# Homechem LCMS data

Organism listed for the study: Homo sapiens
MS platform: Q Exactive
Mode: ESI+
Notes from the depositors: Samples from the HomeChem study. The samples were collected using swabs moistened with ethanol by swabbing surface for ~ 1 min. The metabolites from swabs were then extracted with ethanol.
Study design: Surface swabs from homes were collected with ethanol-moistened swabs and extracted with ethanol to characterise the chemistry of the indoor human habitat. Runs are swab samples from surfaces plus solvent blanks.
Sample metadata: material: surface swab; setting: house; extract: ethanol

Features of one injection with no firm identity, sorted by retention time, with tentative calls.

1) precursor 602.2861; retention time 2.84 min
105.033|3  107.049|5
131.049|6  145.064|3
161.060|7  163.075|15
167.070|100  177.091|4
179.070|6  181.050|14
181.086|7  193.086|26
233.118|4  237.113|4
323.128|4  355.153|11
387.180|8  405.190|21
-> Formula candidates: C32H45NO8P+ 0.09.

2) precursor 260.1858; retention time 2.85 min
81.070|5 [C6H9+]  85.065|5 [C5H9O+]
86.097|5  97.101|5 [C7H13+]
99.044|9 [C5H7O2+]  107.086|18 [C8H11+]
123.080|5 [C8H11O+]  125.096|42 [C8H13O+]
137.096|9 [C9H13O+]  141.066|5
143.107|100 [C8H15O2+]  147.081|6 [C10H11O+]
165.091|6 [C10H13O2+ (C3H13NO2 lost)]  183.102|27 [C10H15O3+ (C3H11NO lost)]
207.101|8  207.138|13 [C13H19O2+ (2 H2O + NH3 lost)]
240.154|5  243.122|5
-> Likely formula C13H22O4 ([M+NH4]+, ion C13H26NO4+). Estimated probability 0.89.

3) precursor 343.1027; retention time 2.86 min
81.034|15 [C5H5O+]  85.028|5 [C4H5O2+]
109.028|6 [C6H5O2+]  140.047|9
155.070|6 [C8H11O3+]  171.065|4
181.049|100 [C9H9O4+]  199.060|3
325.092|10 [C15H17O8+ (H2O lost)]
-> Tentatively COc1cc(C(=O)OCC2OC(O)C(O)C(O)C2O)cc(OC)c1O or a related isomer (C15H20O10, [M+H-H2O]+). Likely class: Tannins. Estimated probability 0.59.
Candidates for C15H20O10 [M+H-H2O]+, with the chance of each: COc1cc(C(=O)OCC2OC(O)C(O)C(O)C2O)cc(OC)c1O, p=0.59; Benzoic acid + 1O, 2MeO, O-Hex, COc1cc(C(=O)OC2OC(CO)C(O)C(O)C2O)cc(OC)c1O, p=0.05; none of these, p=0.36

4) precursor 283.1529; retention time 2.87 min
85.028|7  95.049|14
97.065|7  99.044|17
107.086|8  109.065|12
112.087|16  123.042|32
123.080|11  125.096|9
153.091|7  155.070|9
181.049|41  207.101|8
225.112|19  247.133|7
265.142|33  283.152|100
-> Losses from the precursor: H2O to 265.142, 2 H2O to 247.133. By mass alone: 155.070 C8H11O3+, 125.096 C8H13O+, 123.080 C8H11O+, 107.086 C8H11+, 99.044 C5H7O2+, 95.049 C6H7O+, 85.028 C4H5O2+.

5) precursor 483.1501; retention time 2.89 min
81.034|3  83.049|7 [C5H7O+]
99.044|5 [C5H7O2+]  125.059|4
137.059|3  146.081|8
151.039|7 [C8H7O3+]  153.128|7 [C10H17O+]
154.131|7  155.070|4 [C8H11O3+]
171.065|5 [C8H11O4+]  181.050|100 [C9H9O4+]
199.060|4  218.766|3
231.065|4 [C13H11O4+]  325.092|3
382.101|3  465.249|12
-> Likely formula C22H26O12 ([M+H]+, ion C22H27O12+). Likely class: Tannins. Estimated probability 0.96.
Candidates for C22H26O12 [M+H]+, with the chance of each: 4-Hydroxy-2-methoxyphenol 1-O-(6-O-syringoyl)glucoside, COc1cc(O)ccc1OC1OC(COC(=O)c2cc(OC)c(O)c(OC)c2)C(O)C(O)C1O, p=0.13; COc1cc(OC2OC(COC(=O)c3cc(OC)c(O)c(OC)c3)C(O)C(O)C2O)ccc1O, p=0.11; none of these, p=0.76

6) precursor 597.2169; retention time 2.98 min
107.049|14 [C7H7O+]  161.059|5 [C10H9O2+]
167.070|100 [C9H11O3+]  181.049|53 [C9H9O4+]
187.075|8 [C12H11O2+]  201.055|9 [C12H9O3+]
203.070|5 [C12H11O3+]  205.087|9 [C12H13O3+]
221.081|10 [C12H13O4+]  233.081|51 [C13H13O4+]
235.095|11 [C13H15O4+]  251.091|7 [C13H15O5+]
263.091|9 [C14H15O5+]  387.143|7 [C21H23O7+]
399.144|6 [C22H23O7+]  417.154|64 [C22H25O8+]
507.277|5  597.222|14 [precursor]
-> Tentatively COc1cc(C(=O)C2COC(c3cc(OC)c(OC4OC(CO)C(O)C(O)C4O)c(OC)c3)C2CO)cc(OC)c1O or a related isomer (C28H36O14, [M+H]+). Likely class: Lignan glycosides. Estimated probability 0.51.

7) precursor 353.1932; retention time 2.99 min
93.070|2 [C7H9+]  99.044|4 [C5H7O2+]
109.065|3 [C7H9O+]  113.060|2 [C6H9O2+]
123.080|3 [C8H11O+]  125.096|3 [C8H13O+]
135.080|2 [C9H11O+]  149.096|3 [C10H13O+]
161.096|2 [C11H13O+]  181.086|5 [C10H13O3+]
207.100|2  211.076|4
251.125|3  295.152|6
307.152|5  335.145|2
335.183|11  353.193|100 [precursor]
-> Tentative composition C14H29N2O8+. Another ion of the same compound would help confirm this. Estimated probability 0.58.

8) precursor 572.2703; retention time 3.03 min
107.049|3  131.049|6 [C9H7O+]
151.075|4  161.060|8 [C10H9O2+]
163.075|18 [C10H11O2+]  167.070|100 [C9H11O3+]
177.091|4  179.070|4 [C10H11O3+]
181.086|8 [C10H13O3+]  187.075|4
193.086|26 [C11H13O3+]  219.102|3
233.117|5 [C14H17O3+]  237.112|3
323.129|3  355.154|13
387.180|9  405.191|19 [C22H29O7+]
-> Tentatively Ssioriside, COc1cc(CC(CO)C(COC2OCC(O)C(O)C2O)Cc2cc(OC)c(O)c(OC)c2)cc(OC)c1O or a related isomer (C27H38O12, [M+NH4]+). Estimated probability 0.69.
Candidates for C27H38O12 [M+NH4]+, with the chance of each: Ssioriside, COc1cc(CC(CO)C(COC2OCC(O)C(O)C2O)Cc2cc(OC)c(O)c(OC)c2)cc(OC)c1O, p=0.69; none of these, p=0.31

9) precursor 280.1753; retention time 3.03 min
108.081|14  109.065|9 [C7H9O+]
113.060|27 [C6H9O2+]  133.101|6 [C10H13+]
135.080|6 [C9H11O+]  136.075|7
150.091|9 [C9H12NO+]  151.099|11 [C9H13NO+•]
161.083|39 [C10H11NO+•]  179.094|32 [C10H13NO2+•]
180.102|100 [C10H14NO2+]  189.112|6 [C9H17O4+ (C3H9NO2 lost)]
227.128|10 [C12H19O4+ (2 H2O + NH3 lost)]  234.134|8 [C10H20NO5+ (C2H6O lost)]
239.060|7  245.138|6 [C12H21O5+ (H2O + NH3 lost)]
262.150|17  262.181|11
-> Tentative composition C12H26NO6+. Estimated probability 0.84.

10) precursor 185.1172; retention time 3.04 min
85.065|19 [C5H9O+]  95.086|15 [C7H11+ (C3H6O3 lost)]
97.101|13 [C7H13+ (C3H4O3 lost)]  99.080|19 [C6H11O+ (C4H6O2 lost)]
107.085|37 [C8H11+ (C2H6O3 lost)]  109.065|24 [C7H9O+ (C3H8O2 lost)]
111.081|14 [C7H11O+ (C3H6O2 lost)]  121.101|22 [C9H13+ (CH2O2 + H2O lost)]
125.060|42 [C7H9O2+ (C3H8O lost)]  125.096|22 [C8H13O+ (C2H4O2 lost)]
139.111|19 [C9H15O+ (CH2O2 lost)]  149.096|26 [C10H13O+ (2 H2O lost)]
153.055|100  154.062|30
157.101|28  167.107|31 [C10H15O2+ (H2O lost)]
170.109|35  185.117|14 [precursor]
-> Likely formula C10H16O3 ([M+H]+, ion C10H17O3+). Estimated probability 0.80.

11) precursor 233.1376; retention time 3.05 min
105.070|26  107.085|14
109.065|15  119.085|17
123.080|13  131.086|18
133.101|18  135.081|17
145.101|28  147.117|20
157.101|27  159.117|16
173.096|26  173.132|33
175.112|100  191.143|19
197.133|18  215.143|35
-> Ion formula C11H21O5+; adduct and structure open. Another ion of the same compound would help confirm this.

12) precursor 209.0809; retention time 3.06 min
91.054|10 [C7H7+]  93.070|13 [C7H9+]
103.054|26 [C8H7+]  107.049|9 [C7H7O+]
117.033|12 [C8H5O+ (C3H8O3 lost)]  121.065|36 [C8H9O+ (C3H4O3 lost)]
125.060|10 [C7H9O2+ (C4H4O2 lost)]  131.049|23 [C9H7O+ (C2H6O3 lost)]
145.028|45 [C9H5O2+ (C2H8O2 lost)]  147.044|9 [C9H7O2+ (C2H6O2 lost)]
148.052|9  149.060|55 [C9H9O2+ (C2H4O2 lost)]
153.055|18 [C8H9O3+ (C3H4O lost)]  163.075|16 [C10H11O2+ (CH2O2 lost)]
177.055|100 [C10H9O3+ (CH4O lost)]  181.086|15 [C10H13O3+ (CO lost)]
191.070|59 [C11H11O3+ (H2O lost)]  209.081|68 [precursor]
-> [M+H]+ of C11H12O4; best candidate, uncertain: Sinapaldehyde, COc1cc(C=CC=O)cc(OC)c1O. Estimated probability 0.64.
Candidates for C11H12O4 [M+H]+, with the chance of each: Sinapaldehyde, COc1cc(C=CC=O)cc(OC)c1O, p=0.64; 6,8-dimethoxy-2H-chromen-7-ol, COc1cc2c(c(OC)c1O)OCC=C2, p=0.05; C=CCC1=CC(=O)C(OC)=C(OC)C1=O (in silico), p=0.03; none of these, p=0.28

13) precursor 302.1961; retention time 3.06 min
85.029|16 [C4H5O2+]  93.070|15 [C7H9+]
95.049|11 [C6H7O+]  99.044|25 [C5H7O2+]
115.075|13 [C6H11O2+]  121.101|15 [C9H13+]
122.104|12  141.091|64 [C8H13O2+]
142.086|14  146.105|12
149.096|16 [C10H13O+]  163.112|11 [C11H15O+]
191.107|13 [C12H15O2+]  209.117|85 [C12H17O3+ (C3H11NO2 lost)]
231.138|12 [C15H19O2+ (H9NO3 lost)]  246.142|11
249.148|29 [C15H21O3+ (2 H2O + NH3 lost)]  267.159|100 [C15H23O4+ (H2O + NH3 lost)]
-> Likely formula C15H24O5 ([M+NH4]+, ion C15H28NO5+). Estimated probability 0.77.

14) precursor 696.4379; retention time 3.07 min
87.044|18 [C4H7O2+]  89.060|100 [C4H9O2+ (*CCOCCO)]
131.070|3  133.086|47 [C6H13O3+ (*CCOCCOCCO)]
175.096|2  177.112|12 [C8H17O4+ (*CCOCCOCCOCCO)]
679.412|4 [C30H63O16+ (NH3 lost)]
-> [M+NH4]+ of C30H62O16, probably HO-PEG15-OH, OCCOCCOCCOCCOCCOCCOCCOCCOCCOCCOCCOCCOCCOCCOCCO. Likely class: Organooxygen compounds. Estimated probability 0.89.
Candidates for C30H62O16 [M+NH4]+, with the chance of each: HO-PEG15-OH, OCCOCCOCCOCCOCCOCCOCCOCCOCCOCCOCCOCCOCCOCCOCCO, p=0.89; none of these, p=0.11

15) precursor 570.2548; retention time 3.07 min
105.070|3  133.065|4
151.075|4 [C9H11O2+]  161.060|7 [C10H9O2+]
167.070|11 [C9H11O3+]  175.075|3
177.091|100 [C11H13O2+]  181.086|10 [C10H13O3+]
189.091|8 [C12H13O2+]  193.086|54 [C11H13O3+]
195.102|5 [C11H15O3+]  221.117|9 [C13H17O3+]
257.117|2  285.112|4
315.123|3  317.138|4 [C18H21O5+]
343.155|5 [C20H23O5+]  361.165|19 [C20H25O6+]
-> Tentatively COc1cc(C2Oc3c(OC)cc(CCCO)cc3C2COC2OC(CO)C(O)C(O)C2O)cc(OC)c1O or a related isomer (C27H36O12, [M+NH4]+). Estimated probability 0.52.
Candidates for C27H36O12 [M+NH4]+, with the chance of each: COc1cc(C2Oc3c(OC)cc(CCCO)cc3C2COC2OC(CO)C(O)C(O)C2O)cc(OC)c1O, p=0.25; none of these, p=0.75

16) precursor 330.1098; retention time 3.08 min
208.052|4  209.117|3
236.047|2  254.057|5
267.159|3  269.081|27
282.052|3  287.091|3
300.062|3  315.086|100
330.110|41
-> Likely metal adduct ion. Estimated probability 0.59.

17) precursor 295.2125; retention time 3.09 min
79.054|5 [C6H7+]  81.070|37 [C6H9+]
83.086|9 [C6H11+]  85.065|30 [C5H9O+]
87.044|6 [C4H7O2+]  97.065|6 [C6H9O+]
99.080|100 [C6H11O+]  101.060|5 [C5H9O2+]
103.075|9 [C5H11O2+]  117.091|6 [C6H13O2+]
129.091|4 [C7H13O2+]  139.050|10
143.107|16 [C8H15O2+]  155.107|4 [C9H15O2+]
157.122|16 [C9H17O2+]  175.133|6 [C9H19O3+]
181.086|36  295.212|13 [precursor]
-> Tentative composition C14H31O6+. This scan alone may not settle the call. Estimated probability 0.67.

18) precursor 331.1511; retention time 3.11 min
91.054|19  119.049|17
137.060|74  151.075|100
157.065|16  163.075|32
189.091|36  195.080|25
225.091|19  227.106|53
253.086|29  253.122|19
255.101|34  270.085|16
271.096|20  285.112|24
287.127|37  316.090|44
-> By mass alone: 91.054 C7H7+. Possible markers: 91.054 (benzyl or tropylium).

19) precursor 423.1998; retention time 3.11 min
105.070|3  107.049|5 [C7H7O+]
123.044|2  131.049|7 [C9H7O+]
133.065|5 [C9H9O+]  137.060|2
145.065|3  151.075|3
161.060|8 [C10H9O2+]  163.075|13 [C10H11O2+]
167.070|100 [C9H11O3+]  175.075|2
181.086|5 [C10H13O3+]  187.075|3
193.086|16 [C11H13O3+]  219.102|3
233.117|2  423.198|12 [precursor]
-> [M+H]+ of C22H30O8; best candidate, uncertain: 5,5'-Dimethoxysecoisolariciresinol, COc1cc(CC(CO)C(CO)Cc2cc(OC)c(O)c(OC)c2)cc(OC)c1O. Likely class: Dibenzylbutane lignans. Estimated probability 0.56.
Candidates for C22H30O8 [M+H]+, with the chance of each: 5,5'-Dimethoxysecoisolariciresinol, COc1cc(CC(CO)C(CO)Cc2cc(OC)c(O)c(OC)c2)cc(OC)c1O, p=0.56; COc1cc(CC(O)C(O)CC(O)CCc2cc(OC)c(O)c(OC)c2)ccc1O, p=0.04; none of these, p=0.40

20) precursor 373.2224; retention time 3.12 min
83.049|13 [C5H7O+]  95.085|22 [C7H11+]
107.086|22 [C8H11+]  109.065|10 [C7H9O+]
109.101|82 [C8H13+]  119.086|30 [C9H11+]
121.101|15 [C9H13+]  123.044|10 [C7H7O2+]
123.081|11 [C8H11O+]  123.117|11 [C9H15+]
133.101|19 [C10H13+]  135.117|100 [C10H15+]
137.096|22 [C9H13O+]  149.133|10 [C11H17+]
151.112|11 [C10H15O+]  175.148|54 [C13H19+]
193.159|64 [C13H21O+]  211.170|51 [C13H23O2+]
-> Likely formula C19H32O7 ([M+H]+, ion C19H33O7+). Estimated probability 0.96.
Candidates for C19H32O7 [M+H]+, with the chance of each: CC1=CC(=O)CC(C)(C)C1CCC(C)OC1OC(CO)C(O)C(O)C1O, p=0.12; none of these, p=0.88

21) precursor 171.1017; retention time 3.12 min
79.055|30 [C6H7+ (C3H8O3 lost)]  81.070|30 [C6H9+ (C3H6O3 lost)]
83.049|13 [C5H7O+ (C4H8O2 lost)]  83.086|66 [C6H11+ (C3H4O3 lost)]
89.071|13  93.070|20 [C7H9+ (C2H6O3 lost)]
95.049|15 [C6H7O+ (C3H8O2 lost)]  97.101|100 [C7H13+ (C2H2O3 lost)]
99.044|23 [C5H7O2+ (C4H8O lost)]  107.085|37 [C8H11+ (CH2O2 + H2O lost)]
111.044|17 [C6H7O2+ (C3H8O lost)]  111.080|18 [C7H11O+ (C2H4O2 lost)]
125.096|48 [C8H13O+ (CH2O2 lost)]  128.062|11
139.039|21  143.085|48
153.091|12 [C9H13O2+ (H2O lost)]  156.093|58
-> Likely formula C9H14O3 ([M+H]+, ion C9H15O3+). Estimated probability 0.76.

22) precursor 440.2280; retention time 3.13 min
107.049|5 [C7H7O+]  131.049|6 [C9H7O+]
133.065|3  137.059|3
145.065|3  151.075|4
161.060|9 [C10H9O2+]  163.075|16 [C10H11O2+]
167.070|100 [C9H11O3+]  179.070|3
181.086|5 [C10H13O3+]  193.086|23 [C11H13O3+]
201.091|3  233.118|4
323.127|3  355.154|6 [C21H23O5+ (CH11NO3 lost)]
387.180|4  405.191|5 [C22H29O7+ (H2O + NH3 lost)]
-> [M+NH4]+ of C22H30O8; best candidate, uncertain: 5,5'-Dimethoxysecoisolariciresinol, COc1cc(CC(CO)C(CO)Cc2cc(OC)c(O)c(OC)c2)cc(OC)c1O. Likely class: Dibenzylbutane lignans. Estimated probability 0.54.
Candidates for C22H30O8 [M+NH4]+, with the chance of each: 5,5'-Dimethoxysecoisolariciresinol, COc1cc(CC(CO)C(CO)Cc2cc(OC)c(O)c(OC)c2)cc(OC)c1O, p=0.54; none of these, p=0.46

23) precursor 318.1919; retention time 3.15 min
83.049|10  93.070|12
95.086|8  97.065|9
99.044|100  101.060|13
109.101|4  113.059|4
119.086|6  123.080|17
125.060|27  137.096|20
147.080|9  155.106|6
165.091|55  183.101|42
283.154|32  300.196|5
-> Losses from the precursor: H2O + NH3 to 283.154. Formula candidates: C15H28NO6+ 0.63. If C15H28NO6+: main product ions: 283.154 C15H23O5+, 183.101 C10H15O3+, 165.091 C10H13O2+, 155.106 C9H15O2+, 147.080 C10H11O+, 137.096 C9H13O+, 125.060 C7H9O2+, 123.080 C8H11O+, 119.086 C9H11+, 113.059 C6H9O2+, 101.060 C5H9O2+, 99.044 C5H7O2+, 97.065 C6H9O+, 95.086 C7H11+, 93.070 C7H9+, 83.049 C5H7O+.

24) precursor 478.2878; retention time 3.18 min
83.086|5 [C6H11+]  98.096|5 [C6H12N+]
100.112|7 [C6H14N+]  117.139|4 [C6H17N2+]
126.091|28 [C7H12NO+]  143.118|100 [C7H15N2O+]
160.144|3  169.097|5 [C8H13N2O2+]
186.124|86 [C8H16N3O2+]  187.144|13 [C9H19N2O2+]
205.155|19 [C9H21N2O3+]  213.123|24 [C10H17N2O3+]
231.134|48 [C10H19N2O4+]  248.160|22 [C10H22N3O4+]
311.207|36  329.255|6 [C16H33N4O3+]
373.244|15 [C17H33N4O5+]  435.281|5 [C19H39N4O7+ (HNCO lost)]
-> Likely formula C20H39N5O8 ([M+H]+, ion C20H40N5O8+). Estimated probability 0.73.

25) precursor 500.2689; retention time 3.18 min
227.137|5 [C9H20N2NaO3+]  253.116|13 [C10H18N2NaO4+]
270.142|100 [C10H21N3NaO4+]  395.226|2
457.263|32 [C19H38N4NaO7+ (HNCO lost)]  500.268|50 [precursor]
-> Tentative composition C20H39N5NaO8+. Estimated probability 0.66.
